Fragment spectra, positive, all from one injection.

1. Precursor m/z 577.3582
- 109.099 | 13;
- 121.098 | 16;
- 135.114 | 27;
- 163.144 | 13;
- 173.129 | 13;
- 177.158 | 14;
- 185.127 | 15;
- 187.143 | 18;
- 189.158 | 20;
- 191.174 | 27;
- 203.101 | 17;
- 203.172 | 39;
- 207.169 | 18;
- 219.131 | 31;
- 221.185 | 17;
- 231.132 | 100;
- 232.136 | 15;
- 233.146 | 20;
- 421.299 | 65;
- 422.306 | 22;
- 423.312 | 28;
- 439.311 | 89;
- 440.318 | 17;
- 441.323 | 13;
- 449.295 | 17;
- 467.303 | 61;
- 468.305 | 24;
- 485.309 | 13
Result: By mass alone: 163.144 C7H19N2O2+. No formula scored well. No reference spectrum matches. RT 5.7 min.

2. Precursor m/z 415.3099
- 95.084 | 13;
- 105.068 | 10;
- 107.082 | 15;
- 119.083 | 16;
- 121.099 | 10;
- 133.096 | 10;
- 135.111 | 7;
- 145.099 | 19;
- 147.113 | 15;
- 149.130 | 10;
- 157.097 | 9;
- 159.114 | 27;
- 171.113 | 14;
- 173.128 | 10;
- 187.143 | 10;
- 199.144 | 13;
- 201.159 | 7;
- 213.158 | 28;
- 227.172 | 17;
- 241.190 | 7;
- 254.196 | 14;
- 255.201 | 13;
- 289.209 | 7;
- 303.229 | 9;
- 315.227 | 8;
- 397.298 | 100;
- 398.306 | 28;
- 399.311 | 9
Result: Neutral losses: H2O to 397.298. By mass alone: 133.096 C5H13N2O2+. No formula scored well. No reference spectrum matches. RT 5.8 min.

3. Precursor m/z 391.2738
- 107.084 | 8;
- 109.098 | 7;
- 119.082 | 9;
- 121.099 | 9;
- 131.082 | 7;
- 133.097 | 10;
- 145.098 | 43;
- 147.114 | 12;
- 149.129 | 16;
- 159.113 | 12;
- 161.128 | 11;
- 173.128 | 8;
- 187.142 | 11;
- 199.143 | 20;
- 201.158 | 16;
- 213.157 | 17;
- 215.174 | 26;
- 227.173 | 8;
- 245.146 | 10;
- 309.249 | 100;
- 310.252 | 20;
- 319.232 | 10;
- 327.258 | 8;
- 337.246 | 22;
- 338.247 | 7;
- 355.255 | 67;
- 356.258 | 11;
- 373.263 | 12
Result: Neutral losses: H2O to 373.263, 2 H2O to 355.255. No formula scored well. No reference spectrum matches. RT 6.1 min.

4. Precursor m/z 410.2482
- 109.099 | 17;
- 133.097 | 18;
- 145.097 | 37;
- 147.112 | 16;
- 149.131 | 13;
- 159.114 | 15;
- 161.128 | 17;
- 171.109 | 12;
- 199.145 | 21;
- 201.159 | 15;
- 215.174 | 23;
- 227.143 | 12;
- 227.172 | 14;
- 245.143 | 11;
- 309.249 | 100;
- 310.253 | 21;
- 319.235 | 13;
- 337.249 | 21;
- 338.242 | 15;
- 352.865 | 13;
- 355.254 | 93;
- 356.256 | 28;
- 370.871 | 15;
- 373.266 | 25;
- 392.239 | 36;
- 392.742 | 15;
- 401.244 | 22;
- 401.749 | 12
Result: Neutral losses: H2O to 392.239. By mass alone: 147.112 C6H15N2O2+, 133.097 C5H13N2O2+. No formula scored well. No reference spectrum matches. RT 6.2 min.

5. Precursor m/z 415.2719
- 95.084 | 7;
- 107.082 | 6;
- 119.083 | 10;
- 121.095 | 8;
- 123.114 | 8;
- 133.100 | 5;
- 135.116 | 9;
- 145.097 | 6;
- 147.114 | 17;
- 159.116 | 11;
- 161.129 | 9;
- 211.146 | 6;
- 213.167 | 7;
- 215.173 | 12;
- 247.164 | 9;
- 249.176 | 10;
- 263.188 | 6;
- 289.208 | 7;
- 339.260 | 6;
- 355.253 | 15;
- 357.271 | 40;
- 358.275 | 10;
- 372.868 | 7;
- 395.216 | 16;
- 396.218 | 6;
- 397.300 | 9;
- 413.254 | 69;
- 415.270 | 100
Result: Neutral losses: C2H4O2 to 355.253. By mass alone: 159.116 C12H15+, 145.097 C6H13N2O2+. No formula scored well. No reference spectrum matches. RT 6.5 min.

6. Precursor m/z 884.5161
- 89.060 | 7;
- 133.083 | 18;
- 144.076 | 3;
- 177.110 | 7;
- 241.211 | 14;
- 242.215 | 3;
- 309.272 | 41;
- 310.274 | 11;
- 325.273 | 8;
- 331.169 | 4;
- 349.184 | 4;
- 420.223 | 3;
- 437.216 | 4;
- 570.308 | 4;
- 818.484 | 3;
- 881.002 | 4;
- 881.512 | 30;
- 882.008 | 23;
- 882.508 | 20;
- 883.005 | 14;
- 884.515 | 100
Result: By mass alone: 144.076 C5H10N3O2+, 89.060 C4H9O2+. Possible markers: 89.060 (polyethylene glycol unit). No formula scored well. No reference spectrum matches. RT 7.1 min.

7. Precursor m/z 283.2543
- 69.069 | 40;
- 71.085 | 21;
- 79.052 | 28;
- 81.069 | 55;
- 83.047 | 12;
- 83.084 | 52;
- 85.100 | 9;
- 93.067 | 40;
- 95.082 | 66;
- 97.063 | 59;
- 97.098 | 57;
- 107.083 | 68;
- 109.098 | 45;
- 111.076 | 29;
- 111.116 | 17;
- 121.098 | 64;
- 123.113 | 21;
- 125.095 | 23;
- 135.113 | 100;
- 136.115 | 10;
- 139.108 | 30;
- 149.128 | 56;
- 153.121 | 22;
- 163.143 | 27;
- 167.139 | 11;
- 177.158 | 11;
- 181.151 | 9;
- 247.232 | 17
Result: By mass alone: 71.085 C5H11+. No formula scored well. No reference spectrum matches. RT 7.6 min.

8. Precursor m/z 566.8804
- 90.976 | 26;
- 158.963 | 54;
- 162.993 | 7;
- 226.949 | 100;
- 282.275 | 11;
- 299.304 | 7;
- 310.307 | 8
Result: Reads as inorganic or metal-containing ion. Confidence 0.80. RT 11.2 min.

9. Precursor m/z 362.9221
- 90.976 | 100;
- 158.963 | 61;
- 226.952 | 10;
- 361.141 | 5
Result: Reads as inorganic or metal-containing ion. Confidence 0.80. RT 11.2 min.

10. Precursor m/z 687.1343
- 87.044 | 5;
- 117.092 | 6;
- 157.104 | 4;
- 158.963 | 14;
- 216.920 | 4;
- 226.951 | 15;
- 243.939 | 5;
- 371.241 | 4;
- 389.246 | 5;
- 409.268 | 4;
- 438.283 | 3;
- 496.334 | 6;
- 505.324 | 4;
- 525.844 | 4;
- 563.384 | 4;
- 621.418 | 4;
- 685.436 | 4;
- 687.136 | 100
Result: By mass alone: 117.092 C6H13O2+, 87.044 C4H7O2+. No formula scored well. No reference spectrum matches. RT 12.1 min.

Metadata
Sample origin: Mus musculus
MS platform: maXis
Preparation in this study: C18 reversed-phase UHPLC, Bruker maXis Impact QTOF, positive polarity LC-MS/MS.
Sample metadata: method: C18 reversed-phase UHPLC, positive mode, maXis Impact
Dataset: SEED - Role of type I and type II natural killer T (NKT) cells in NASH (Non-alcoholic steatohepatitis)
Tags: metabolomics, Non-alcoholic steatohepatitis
